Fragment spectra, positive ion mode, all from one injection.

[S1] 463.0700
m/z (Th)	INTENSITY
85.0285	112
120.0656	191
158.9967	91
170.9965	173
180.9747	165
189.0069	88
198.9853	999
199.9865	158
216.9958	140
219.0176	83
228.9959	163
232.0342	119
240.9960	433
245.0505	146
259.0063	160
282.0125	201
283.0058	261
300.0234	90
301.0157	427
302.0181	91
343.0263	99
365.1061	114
Losses from the precursor: C6H10O5 to 301.0157, C6H12O6 to 283.0058. Low-mass fragments fit 120.0656 C4H10NO3+, 85.0285 C4H5O2+. No formula scored well. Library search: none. tR 0.3 min.

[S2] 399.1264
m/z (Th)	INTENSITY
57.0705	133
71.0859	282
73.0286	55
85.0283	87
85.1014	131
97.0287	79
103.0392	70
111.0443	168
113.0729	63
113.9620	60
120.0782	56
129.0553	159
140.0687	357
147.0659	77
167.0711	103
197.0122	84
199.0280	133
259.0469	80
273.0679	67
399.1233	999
Low-mass fragments fit 129.0553 C6H9O3+, 103.0392 C4H7O3+, 85.1014 C6H13+, 85.0283 C4H5O2+, 73.0286 C3H5O2+, 71.0859 C5H11+, 57.0705 C4H9+. Formula candidates: C12H24N4O9P+ (score 0.15, explains 92%). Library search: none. tR 0.8 min.

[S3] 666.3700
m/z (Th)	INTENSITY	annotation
55.0547	137	C4H7+
67.0545	144	C5H7+
79.0546	145	C6H7+
83.0857	294	C6H11+
93.0700	183	C7H9+
95.0855	136	C7H11+
97.1012	416	C7H13+
107.0853	195	C8H11+
111.0802	174	C7H11O+
121.1014	140	C9H13+
123.0805	148
125.0962	651
135.0806	187	C9H11O+
151.0750	169	C9H11O2+
171.1020	219	C9H15O3+
189.1121	568	C9H17O4+
191.0700	146	C11H11O3+
213.1124	220	C11H17O4+
227.1276	999	C12H19O4+
228.1308	255
245.1386	231	C12H21O5+
415.2331	168	C21H35O8+
Ion formula probably C31H56NO14+. tR 3.3 min.

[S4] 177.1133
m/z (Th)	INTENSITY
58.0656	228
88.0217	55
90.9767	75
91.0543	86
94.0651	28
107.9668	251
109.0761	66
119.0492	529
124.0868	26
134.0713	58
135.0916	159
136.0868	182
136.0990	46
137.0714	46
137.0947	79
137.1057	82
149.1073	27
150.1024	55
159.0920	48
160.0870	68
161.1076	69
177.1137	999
The ion is C9H13N4+. tR 7.5 min.

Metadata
Organism or sample type: Homo sapiens
Mass spectrometer: Q Exactive
Sample metadata: extract: ethanol-water (9:1); material: arm skin swab; method: C18 reverse phase, positive ESI, Q Exactive; time: day 6
